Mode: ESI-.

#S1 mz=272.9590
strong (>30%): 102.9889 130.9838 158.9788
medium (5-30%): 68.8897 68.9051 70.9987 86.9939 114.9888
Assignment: Reads as inorganic or metal-containing ion.

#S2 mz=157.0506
strong (>30%): 113.0605 [C6H9O2- (loss of CO2)] 116.9484
medium (5-30%): 59.0132 [C2H3O2- (loss of C5H6O2)] 96.0113 99.9372
Assignment: Ion C7H9O4-, likely [M-H]- of C7H10O4; structure open.
Ranked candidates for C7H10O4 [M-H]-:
- 2-ethylpent-2-enedioic acid, CCC(=CCC(=O)O)C(=O)O, p=11%
- 3-methylhex-3-enedioic acid, CC(=CCC(=O)O)CC(=O)O, p=7%
- hept-2-enedioic acid, O=C(O)C=CCCCC(=O)O, p=5%
- 3-ethylidenepentanedioic acid, CC=C(CC(=O)O)CC(=O)O, p=4%
- other, p=73%

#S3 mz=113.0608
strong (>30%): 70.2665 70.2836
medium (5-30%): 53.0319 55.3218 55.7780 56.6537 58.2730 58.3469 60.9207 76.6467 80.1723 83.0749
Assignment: The ion is C6H9O2-. Some main peaks are unassigned, so the spectrum may be mixed.

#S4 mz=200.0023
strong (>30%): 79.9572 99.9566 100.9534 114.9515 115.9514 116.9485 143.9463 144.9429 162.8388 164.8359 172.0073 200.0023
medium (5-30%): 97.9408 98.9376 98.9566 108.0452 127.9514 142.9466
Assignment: Ion C7H6NO4S-, likely [M-H]- of C7H7NO4S; structure open. Some main peaks are unassigned, so the spectrum may be mixed.

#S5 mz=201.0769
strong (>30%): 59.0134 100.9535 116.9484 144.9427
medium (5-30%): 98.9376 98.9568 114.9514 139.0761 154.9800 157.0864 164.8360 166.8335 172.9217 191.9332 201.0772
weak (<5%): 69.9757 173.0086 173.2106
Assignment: Ion C9H13O5-, likely [M-H]- of C9H14O5; structure open. Some main peaks are unassigned, so the spectrum may be mixed.

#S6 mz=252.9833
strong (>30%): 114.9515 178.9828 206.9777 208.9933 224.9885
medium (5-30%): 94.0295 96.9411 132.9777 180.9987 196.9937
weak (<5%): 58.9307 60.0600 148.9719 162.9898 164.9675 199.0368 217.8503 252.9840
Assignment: Reads as inorganic or metal-containing ion.

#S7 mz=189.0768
strong (>30%): 109.0294 [C6H5O2- (loss of C2H8O3)]
medium (5-30%): 79.9571 129.0556 [C6H9O3- (loss of C2H4O2)]
weak (<5%): 59.0134 61.9879 78.9187 80.9648 81.0340 83.0500 108.0217 127.0763 [C7H11O2- (loss of CH2O3)] 132.9177 143.8652 161.8758
Assignment: Ion C8H13O5-, likely [M-H]- of C8H14O5; structure open.

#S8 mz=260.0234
strong (>30%): 122.0245 [C6H4NO2-] 165.0430 [C8H7NO3-•] 180.0664 [C9H10NO3- (loss of SO3)]
medium (5-30%): 79.9570 221.8420
weak (<5%): 61.0314 76.0290 81.0543 94.0298 156.1776 163.9567 207.2025 223.8412 260.0242 [C9H10NO6S- precursor]
Assignment: [M-H]- of C9H11NO6S; a weak lead is (4-acetamido-2-methoxyphenyl) hydrogen sulfate, COc1cc(NC(C)=O)ccc1OS(=O)(=O)O or something close to it. Likely class: Organic sulfuric acids and derivatives.
Ranked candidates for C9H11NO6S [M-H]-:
- (4-acetamido-2-methoxyphenyl) hydrogen sulfate, COc1cc(NC(C)=O)ccc1OS(=O)(=O)O, p=30%
- other, p=70%

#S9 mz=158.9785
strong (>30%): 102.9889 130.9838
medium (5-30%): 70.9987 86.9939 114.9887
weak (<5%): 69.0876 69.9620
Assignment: Reads as magnesium adduct ion (MgC3H3O6-).

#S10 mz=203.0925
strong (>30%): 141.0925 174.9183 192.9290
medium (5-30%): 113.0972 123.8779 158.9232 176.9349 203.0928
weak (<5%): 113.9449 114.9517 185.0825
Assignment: Tentative composition C9H15O5-. The call may need more than this one scan. Some main peaks are unassigned, so the spectrum may be mixed.

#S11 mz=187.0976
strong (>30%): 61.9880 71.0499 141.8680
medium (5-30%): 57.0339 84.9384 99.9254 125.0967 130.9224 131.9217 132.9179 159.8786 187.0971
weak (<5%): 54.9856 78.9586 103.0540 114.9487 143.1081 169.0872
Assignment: The ion is C9H15O4-. Some main peaks are unassigned, so the spectrum may be mixed.

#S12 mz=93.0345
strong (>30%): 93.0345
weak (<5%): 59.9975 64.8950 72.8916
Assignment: Tentative composition C6H5O-.

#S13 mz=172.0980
strong (>30%): 93.0345 [C6H5O- (loss of C2H9NO2)] 116.9485
medium (5-30%): 79.9572 99.9564 100.9532 111.0814 [C7H11O- (loss of CH3NO2)] 114.9515 115.9515 128.8779 143.9465 144.9427 154.9475 172.0981 [C8H14NO3- precursor]
weak (<5%): 98.9379 98.9566 111.0084 128.1078
Assignment: Ion C8H14NO3-, likely [M-H]- of C8H15NO3; structure open.

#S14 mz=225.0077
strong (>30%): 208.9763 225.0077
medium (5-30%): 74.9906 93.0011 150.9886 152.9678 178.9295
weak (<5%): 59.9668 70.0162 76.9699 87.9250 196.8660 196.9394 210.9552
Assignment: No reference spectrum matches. Formula candidates: C6H9O7S- (score 0.74, explains 59%). Top candidate: [M-H]- of C6H10O7S. If C6H9O7S-: main product ions: 208.9763 C5H5O7S-, 150.9886 C3H3O7-, 93.0011 C2H5O2S-, 74.9906 C2H3OS-.

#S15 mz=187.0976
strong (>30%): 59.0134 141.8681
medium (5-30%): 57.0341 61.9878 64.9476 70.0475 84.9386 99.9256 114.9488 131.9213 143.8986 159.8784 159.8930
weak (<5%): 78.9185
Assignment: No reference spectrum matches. No confident formula.
